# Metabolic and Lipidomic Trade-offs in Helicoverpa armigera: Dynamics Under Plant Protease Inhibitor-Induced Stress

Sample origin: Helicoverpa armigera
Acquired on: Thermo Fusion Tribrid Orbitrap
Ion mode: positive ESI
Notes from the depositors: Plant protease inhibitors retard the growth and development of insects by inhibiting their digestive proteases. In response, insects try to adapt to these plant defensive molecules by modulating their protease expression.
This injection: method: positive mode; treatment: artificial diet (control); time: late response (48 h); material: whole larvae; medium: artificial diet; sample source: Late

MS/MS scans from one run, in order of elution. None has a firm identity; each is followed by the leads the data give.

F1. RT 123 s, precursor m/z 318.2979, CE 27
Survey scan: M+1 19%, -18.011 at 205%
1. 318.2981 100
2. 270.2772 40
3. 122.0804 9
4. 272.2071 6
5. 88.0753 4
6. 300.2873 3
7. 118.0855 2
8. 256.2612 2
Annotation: Small ions: 122.0804 C4H12NO3+, 118.0855 C5H12NO2+, 88.0753 C4H10NO+. Formula: undetermined. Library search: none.

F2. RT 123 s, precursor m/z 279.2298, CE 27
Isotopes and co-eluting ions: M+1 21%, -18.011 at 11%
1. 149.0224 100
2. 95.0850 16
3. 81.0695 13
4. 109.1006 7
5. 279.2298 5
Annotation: Ion formula probably C18H31O2+. Much of the strong signal is not assigned to this ion.

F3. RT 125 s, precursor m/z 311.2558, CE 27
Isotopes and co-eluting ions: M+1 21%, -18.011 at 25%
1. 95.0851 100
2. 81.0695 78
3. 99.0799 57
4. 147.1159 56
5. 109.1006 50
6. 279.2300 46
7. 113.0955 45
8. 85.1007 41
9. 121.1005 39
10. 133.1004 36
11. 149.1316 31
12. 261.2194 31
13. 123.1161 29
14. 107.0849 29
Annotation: Small ions: 149.1316 C11H17+, 123.1161 C9H15+, 121.1005 C9H13+, 113.0955 C7H13O+, 109.1006 C8H13+, 107.0849 C8H11+, 99.0799 C6H11O+, 95.0851 C7H11+, 85.1007 C6H13+, 81.0695 C6H9+. Formula: undetermined. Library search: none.

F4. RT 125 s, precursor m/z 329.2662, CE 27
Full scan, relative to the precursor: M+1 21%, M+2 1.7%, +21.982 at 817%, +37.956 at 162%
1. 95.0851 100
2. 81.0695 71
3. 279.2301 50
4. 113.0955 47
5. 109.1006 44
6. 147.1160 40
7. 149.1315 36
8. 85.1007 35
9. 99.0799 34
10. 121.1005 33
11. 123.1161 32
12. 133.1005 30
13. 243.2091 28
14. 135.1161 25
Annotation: Small ions: 123.1161 C9H15+, 121.1005 C9H13+, 113.0955 C7H13O+, 109.1006 C8H13+, 99.0799 C6H11O+, 95.0851 C7H11+, 85.1007 C6H13+, 81.0695 C6H9+. Formula: undetermined. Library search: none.

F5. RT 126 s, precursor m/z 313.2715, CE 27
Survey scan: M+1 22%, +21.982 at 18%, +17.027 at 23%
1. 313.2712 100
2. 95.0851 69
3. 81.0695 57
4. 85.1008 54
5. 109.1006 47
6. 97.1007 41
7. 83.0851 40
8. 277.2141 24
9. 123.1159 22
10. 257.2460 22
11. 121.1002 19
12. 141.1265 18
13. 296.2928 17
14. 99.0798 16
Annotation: Ion formula probably C19H37O3+. (p = 0.76).
Assigned peaks: 81.0695: C6H9+; 83.0851: C6H11+; 85.1008: C6H13+; 95.0851: C7H11+; 97.1007: C7H13+; 99.0798: C6H11O+; 109.1006: C8H13+; 121.1002: C9H13+; 123.1159: C9H15+; 141.1265: C9H17O+; 257.2460: C16H33O2+ (loss of C3H4O); 313.2712: C19H37O3+ (precursor)

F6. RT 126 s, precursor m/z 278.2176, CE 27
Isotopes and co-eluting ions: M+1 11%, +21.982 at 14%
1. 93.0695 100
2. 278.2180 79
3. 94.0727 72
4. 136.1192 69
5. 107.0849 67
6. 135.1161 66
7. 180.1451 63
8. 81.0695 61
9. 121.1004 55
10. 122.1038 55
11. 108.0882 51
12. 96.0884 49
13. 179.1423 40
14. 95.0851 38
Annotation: Formula: undetermined. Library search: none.

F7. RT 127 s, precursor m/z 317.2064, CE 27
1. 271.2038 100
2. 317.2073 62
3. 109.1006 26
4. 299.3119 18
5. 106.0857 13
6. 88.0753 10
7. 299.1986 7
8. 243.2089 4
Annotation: Ion formula probably C15H29N2O5+. This spectrum alone may not be enough to confirm it. The spectrum may be mixed.

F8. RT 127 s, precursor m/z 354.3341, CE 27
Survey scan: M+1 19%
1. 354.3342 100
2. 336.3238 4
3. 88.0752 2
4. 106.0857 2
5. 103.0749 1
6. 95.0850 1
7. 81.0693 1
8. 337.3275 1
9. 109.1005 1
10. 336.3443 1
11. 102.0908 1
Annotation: Ion formula probably C22H44NO2+. (p = 0.77).
Assigned peaks: 81.0693: C6H9+; 88.0752: C4H10NO+; 95.0850: C7H11+; 102.0908: C5H12NO+; 103.0749: C5H11O2+; 106.0857: C4H12NO2+; 109.1005: C8H13+; 336.3238: C22H42NO+ (loss of H2O); 354.3342: C22H44NO2+ (precursor)

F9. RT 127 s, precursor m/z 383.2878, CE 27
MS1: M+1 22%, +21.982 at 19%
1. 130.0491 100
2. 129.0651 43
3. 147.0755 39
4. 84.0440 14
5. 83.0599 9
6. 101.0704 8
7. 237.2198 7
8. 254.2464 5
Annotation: Tentatively the lipid FA 16:1 amide of glutamine (C21H38N2O4, [M+H]+). (p = 0.59).
Assigned peaks: 83.0599: C4H7N2+; 84.0440: C4H6NO+; 101.0704: C4H9N2O+; 129.0651: C5H9N2O2+; 130.0491: C5H8NO3+; 147.0755: C5H11N2O3+; 237.2198: C16H29O+; 254.2464: C16H32NO+

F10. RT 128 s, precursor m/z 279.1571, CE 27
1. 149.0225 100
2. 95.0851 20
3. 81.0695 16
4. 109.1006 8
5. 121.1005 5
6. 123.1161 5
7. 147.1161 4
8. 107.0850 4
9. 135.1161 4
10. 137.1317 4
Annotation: Likely formula C16H22O4 ([M+H]+, ion C16H23O4+). Class: Benzene and substituted derivatives. (p = 0.93) The spectrum may be mixed.
Structure candidates for C16H22O4 [M+H]+, most likely first: Dibutyl phthalate, CCCCOC(=O)c1ccccc1C(=O)OCCCC 30%; Diisobutyl phthalate, CC(C)COC(=O)c1ccccc1C(=O)OCC(C)C 7%; MEHP, CCCCC(CC)COC(=O)c1ccccc1C(=O)O 5%; other 58%
Assigned peaks: 81.0695: C6H9+; 95.0851: C7H11+; 107.0850: C8H11+; 109.1006: C8H13+; 121.1005: C9H13+; 123.1161: C9H15+; 135.1161: C10H15+; 137.1317: C10H17+; 147.1161: C11H15+; 149.0225: C8H5O3+

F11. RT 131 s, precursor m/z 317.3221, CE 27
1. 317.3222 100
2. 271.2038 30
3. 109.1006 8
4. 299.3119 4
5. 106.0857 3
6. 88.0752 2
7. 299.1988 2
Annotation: Small ions: 109.1006 C8H13+, 106.0857 C4H12NO2+, 88.0752 C4H10NO+. Formula: undetermined. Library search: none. The spectrum may be mixed.

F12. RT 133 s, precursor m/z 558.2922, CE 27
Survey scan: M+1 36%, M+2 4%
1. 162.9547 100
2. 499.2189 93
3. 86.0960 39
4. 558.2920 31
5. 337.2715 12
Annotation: Likely formula C26H50NO7P ([M+K]+, ion C26H50KNO7P+). (p = 0.75).
Assigned peaks: 86.0960: C5H12N+; 162.9547: C2H5KO4P+; 337.2715: C21H37O3+; 499.2189: C23H41KO7P+ (loss of C3H9N); 558.2920: C26H50KNO7P+ (precursor)

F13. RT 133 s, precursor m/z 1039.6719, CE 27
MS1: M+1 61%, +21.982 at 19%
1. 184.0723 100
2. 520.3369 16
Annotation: Ion formula probably C52H101N2O14P2+. (p = 0.84).
Assigned peaks: 184.0723: C5H15NO4P+

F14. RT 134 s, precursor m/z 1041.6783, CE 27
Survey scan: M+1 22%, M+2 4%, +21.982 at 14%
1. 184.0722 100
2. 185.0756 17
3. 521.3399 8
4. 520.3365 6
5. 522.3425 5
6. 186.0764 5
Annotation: Ion formula probably C52H101N2O14P2+. What was isolated is the M+2 isotope of that ion. (p = 0.76)

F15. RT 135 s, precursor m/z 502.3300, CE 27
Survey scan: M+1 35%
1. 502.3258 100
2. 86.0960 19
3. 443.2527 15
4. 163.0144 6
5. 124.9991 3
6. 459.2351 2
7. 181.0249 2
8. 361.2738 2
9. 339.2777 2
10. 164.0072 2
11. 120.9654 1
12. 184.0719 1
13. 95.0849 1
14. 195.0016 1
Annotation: Tentatively the lipid LPC 18:2 (C26H50NO7P, [M+H-H2O]+). (p = 0.68).
Assigned peaks: 86.0960: C5H12N+; 95.0849: C7H11+; 124.9991: C2H6O4P+; 163.0144: C5H8O4P+; 181.0249: C5H10O5P+; 184.0719: C5H15NO4P+; 443.2527: C23H40O6P+ (loss of C3H9N); 502.3258: C26H49NO6P+ (precursor)

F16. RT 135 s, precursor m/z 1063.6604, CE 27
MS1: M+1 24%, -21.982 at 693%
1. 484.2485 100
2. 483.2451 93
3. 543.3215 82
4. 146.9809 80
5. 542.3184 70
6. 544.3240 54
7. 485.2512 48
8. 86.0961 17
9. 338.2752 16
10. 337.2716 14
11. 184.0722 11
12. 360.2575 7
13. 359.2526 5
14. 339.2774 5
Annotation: Ion formula probably C52H100N2NaO14P2+. What was isolated is the M+2 isotope of that ion. (p = 0.85)

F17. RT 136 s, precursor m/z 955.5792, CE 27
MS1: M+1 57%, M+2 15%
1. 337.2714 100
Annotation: Ion formula probably C46H89N2O14P2+. (p = 0.66).
Assigned peaks: 337.2714: C21H37O3+

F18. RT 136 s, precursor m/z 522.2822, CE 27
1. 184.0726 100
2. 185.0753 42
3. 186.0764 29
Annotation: Probably LPS 18:2, C24H44NO9P, as [M+H]+. This scan alone may not settle the call. (p = 0.79) The spectrum may be mixed.
Assigned peaks: 184.0726: C5H15NO4P+

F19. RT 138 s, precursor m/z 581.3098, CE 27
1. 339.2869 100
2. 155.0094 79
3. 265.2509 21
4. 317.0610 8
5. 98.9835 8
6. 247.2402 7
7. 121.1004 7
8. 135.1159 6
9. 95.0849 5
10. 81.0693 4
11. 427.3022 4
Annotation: Tentatively the lipid LPI 18:1 (C27H51O12P, [M+H-H2O]+). (p = 0.55).
Assigned peaks: 81.0693: C6H9+; 95.0849: C7H11+; 98.9835: H4O4P+; 121.1004: C9H13+; 135.1159: C10H15+; 155.0094: C3H8O5P+; 247.2402: C18H31+; 265.2509: C18H33O+; 317.0610: C9H18O10P+; 339.2869: C21H39O3+; 427.3022: C24H43O6+

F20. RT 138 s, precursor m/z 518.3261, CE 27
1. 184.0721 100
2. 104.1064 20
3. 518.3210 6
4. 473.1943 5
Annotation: Likely formula C26H48NO7P ([M+H]+, ion C26H49NO7P+). (p = 0.89) The spectrum may be mixed.
Assigned peaks: 104.1064: C5H14NO+; 184.0721: C5H15NO4P+; 518.3210: C26H49NO7P+ (precursor)

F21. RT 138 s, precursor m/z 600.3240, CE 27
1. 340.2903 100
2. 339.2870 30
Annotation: Ion formula probably C27H52O12P+. What was isolated is the M+1 isotope of that ion.

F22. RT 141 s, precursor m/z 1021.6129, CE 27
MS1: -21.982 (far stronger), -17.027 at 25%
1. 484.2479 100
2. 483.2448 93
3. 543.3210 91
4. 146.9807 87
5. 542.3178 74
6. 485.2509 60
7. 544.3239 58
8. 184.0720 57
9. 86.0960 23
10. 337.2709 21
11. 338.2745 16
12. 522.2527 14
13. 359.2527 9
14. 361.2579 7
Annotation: Small ions: 86.0960 C5H12N+. Formula: undetermined. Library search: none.

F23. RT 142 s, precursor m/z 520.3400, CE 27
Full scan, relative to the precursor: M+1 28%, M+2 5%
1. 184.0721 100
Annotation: Likely formula C26H50NO7P ([M+H]+, ion C26H51NO7P+). Class: Glycerophospholipids. (p = 0.83).
Assigned peaks: 184.0721: C5H15NO4P+

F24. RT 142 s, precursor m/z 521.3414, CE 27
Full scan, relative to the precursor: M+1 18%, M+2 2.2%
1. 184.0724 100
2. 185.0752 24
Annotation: Probably LPC 18:2, C26H50NO7P, as [M+H]+. What was isolated is the M+1 isotope of that ion. (p = 0.78)

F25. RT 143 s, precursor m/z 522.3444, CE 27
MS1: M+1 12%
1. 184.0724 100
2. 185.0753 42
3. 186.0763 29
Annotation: Tentatively the lipid LPC 18:2 (C26H50NO7P, [M+H]+). What was isolated is the M+2 isotope of that ion. (p = 0.65)

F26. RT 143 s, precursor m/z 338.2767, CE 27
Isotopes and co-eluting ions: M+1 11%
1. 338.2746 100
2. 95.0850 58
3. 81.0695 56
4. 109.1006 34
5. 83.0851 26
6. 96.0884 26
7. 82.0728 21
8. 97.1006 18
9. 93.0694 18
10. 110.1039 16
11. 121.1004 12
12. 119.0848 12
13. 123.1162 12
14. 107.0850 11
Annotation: Tentatively the lipid MG 18:2 (C21H38O4, [M+H-H2O]+). What was isolated is the M+1 isotope of that ion. (p = 0.54)

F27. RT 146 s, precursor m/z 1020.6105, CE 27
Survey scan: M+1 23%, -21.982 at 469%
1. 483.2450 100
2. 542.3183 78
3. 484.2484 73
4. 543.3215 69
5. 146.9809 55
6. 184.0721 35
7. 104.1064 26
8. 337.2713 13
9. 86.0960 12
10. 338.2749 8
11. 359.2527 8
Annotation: Small ions: 104.1064 C5H14NO+, 86.0960 C5H12N+. Formula: undetermined. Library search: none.

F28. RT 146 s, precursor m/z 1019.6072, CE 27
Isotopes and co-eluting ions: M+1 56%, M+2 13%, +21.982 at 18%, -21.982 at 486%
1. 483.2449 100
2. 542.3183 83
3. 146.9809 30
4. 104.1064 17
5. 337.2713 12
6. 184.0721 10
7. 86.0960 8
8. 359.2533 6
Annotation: Small ions: 104.1064 C5H14NO+, 86.0960 C5H12N+. Formula: undetermined. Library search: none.

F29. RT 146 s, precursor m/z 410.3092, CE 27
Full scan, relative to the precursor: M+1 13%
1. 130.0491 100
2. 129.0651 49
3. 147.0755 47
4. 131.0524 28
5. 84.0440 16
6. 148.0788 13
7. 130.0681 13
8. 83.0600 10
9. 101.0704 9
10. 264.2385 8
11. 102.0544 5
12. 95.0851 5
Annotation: Tentatively the lipid FA 18:2 amide of glutamine (C23H40N2O4, [M+H]+). What was isolated is the M+1 isotope of that ion. (p = 0.51)
